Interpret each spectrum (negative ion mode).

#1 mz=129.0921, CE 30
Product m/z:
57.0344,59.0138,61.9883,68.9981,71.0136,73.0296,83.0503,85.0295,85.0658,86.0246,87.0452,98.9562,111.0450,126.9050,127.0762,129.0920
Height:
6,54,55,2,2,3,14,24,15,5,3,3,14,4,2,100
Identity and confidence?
The ion is C7H13O2-. Confidence 1.00. RT 4.8 min.
Fragment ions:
57.0344 = C3H5O-
59.0138 = C2H3O2-
71.0136 = C3H3O2-
73.0296 = C3H5O2-
83.0503 = C5H7O-
85.0295 = C4H5O2-
85.0658 = C5H9O-
87.0452 = C4H7O2-
129.0920 = precursor

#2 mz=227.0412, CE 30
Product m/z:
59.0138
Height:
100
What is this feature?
Fragments with one fitting formula: 59.0138 C2H3O2-. Tentative formulas, best first: C6H11O9- (score 0.48, explains 76%); C7H15O4S2- (score 0.13, explains 76%). RT 5.0 min.

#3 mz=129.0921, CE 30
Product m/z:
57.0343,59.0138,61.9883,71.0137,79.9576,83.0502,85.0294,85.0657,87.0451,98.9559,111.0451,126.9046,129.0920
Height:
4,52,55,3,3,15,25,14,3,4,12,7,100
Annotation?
The ion is C7H13O2-. Confidence 1.00. RT 7.3 min.
Fragment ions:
57.0343 = C3H5O-
59.0138 = C2H3O2-
71.0137 = C3H3O2-
83.0502 = C5H7O-
85.0294 = C4H5O2-
85.0657 = C5H9O-
87.0451 = C4H7O2-
129.0920 = precursor

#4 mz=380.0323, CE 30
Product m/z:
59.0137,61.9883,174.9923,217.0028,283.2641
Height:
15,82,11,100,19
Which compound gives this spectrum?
Fragments with one fitting formula: 59.0137 C2H3O2-. Tentative formulas, best first: C16H9F3N3O3S- (score 0.65, explains 70%); C9H18NO11S2- (score 0.35, explains 68%). RT 7.5 min.

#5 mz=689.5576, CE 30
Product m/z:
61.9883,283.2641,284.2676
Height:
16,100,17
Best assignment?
Tentative formulas, best first: C40H73N4O5- (score 0.13, explains 62%). RT 8.7 min.

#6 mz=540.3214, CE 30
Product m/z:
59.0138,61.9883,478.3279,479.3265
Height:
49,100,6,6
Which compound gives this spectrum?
Fragments with one fitting formula: 59.0138 C2H3O2-. Tentative formulas, best first: C25H50NO9S- (score 0.41, explains 81%). RT 9.5 min.

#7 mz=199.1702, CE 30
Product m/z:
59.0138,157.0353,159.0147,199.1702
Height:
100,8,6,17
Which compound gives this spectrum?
Likely formula C12H24O2 ([M-H]-, ion C12H23O2-). Confidence 0.71. RT 9.7 min.
Fragment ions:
59.0138 = C2H3O2-
199.1702 = precursor

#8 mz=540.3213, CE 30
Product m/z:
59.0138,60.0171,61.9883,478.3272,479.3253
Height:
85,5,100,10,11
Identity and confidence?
Fragments with one fitting formula: 59.0138 C2H3O2-. Tentative formulas, best first: C27H47N3O6P- (score 0.12, explains 77%). RT 10.4 min.

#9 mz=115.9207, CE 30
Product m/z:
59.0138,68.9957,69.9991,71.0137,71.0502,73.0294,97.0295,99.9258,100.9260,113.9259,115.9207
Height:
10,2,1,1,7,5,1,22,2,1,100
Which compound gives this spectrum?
No annotation. RT 10.9 min.

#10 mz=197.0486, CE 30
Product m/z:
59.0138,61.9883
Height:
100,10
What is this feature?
Fragments with one fitting formula: 59.0138 C2H3O2-. Tentative formulas, best first: C6H13O5S- (score 0.86, explains 55%). If right, neutral C6H14O5S, [M-H]-. RT 11.4 min.

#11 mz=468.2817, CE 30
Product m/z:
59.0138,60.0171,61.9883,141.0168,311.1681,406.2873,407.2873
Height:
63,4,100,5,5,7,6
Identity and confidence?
Fragments with one fitting formula: 59.0138 C2H3O2-. Tentative formulas, best first: C21H42NO10- (score 0.84, explains 64%). RT 11.7 min.

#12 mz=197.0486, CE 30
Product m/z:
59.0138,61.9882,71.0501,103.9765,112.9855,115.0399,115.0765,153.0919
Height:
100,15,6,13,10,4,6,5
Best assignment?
Tentative formulas, best first: C6H13O5S- (score 0.62, explains 46%). If C6H13O5S-: main product ions: 115.0765 C6H11O2-, 115.0399 C5H7O3-, 71.0501 C4H7O-, 59.0138 C2H3O2-. RT 12.1 min.

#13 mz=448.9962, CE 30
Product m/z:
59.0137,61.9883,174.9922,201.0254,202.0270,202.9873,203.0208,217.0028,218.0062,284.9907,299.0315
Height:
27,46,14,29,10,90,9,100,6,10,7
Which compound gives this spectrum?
Fragments with one fitting formula: 59.0137 C2H3O2-. Tentative formulas, best first: C14H13N2O11S2- (score 0.13, explains 93%). RT 13.4 min.

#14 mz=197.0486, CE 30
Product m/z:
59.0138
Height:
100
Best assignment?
Fragments with one fitting formula: 59.0138 C2H3O2-. Tentative formulas, best first: C6H13O5S- (score 0.69, explains 51%). If right, neutral C6H14O5S, [M-H]-. RT 13.9 min.

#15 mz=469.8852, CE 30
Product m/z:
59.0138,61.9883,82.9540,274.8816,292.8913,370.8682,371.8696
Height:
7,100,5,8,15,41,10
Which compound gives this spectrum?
Reads as inorganic or metal-containing ion. Confidence 0.80. RT 14.0 min.

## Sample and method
Sample origin: Homo sapiens
MS platform: Thermo Q Exactive Orbitrap
Sample metadata: clinical group: treatment-resistant depression; material: blood serum; treatment: D; sample source: Blood serum
Project: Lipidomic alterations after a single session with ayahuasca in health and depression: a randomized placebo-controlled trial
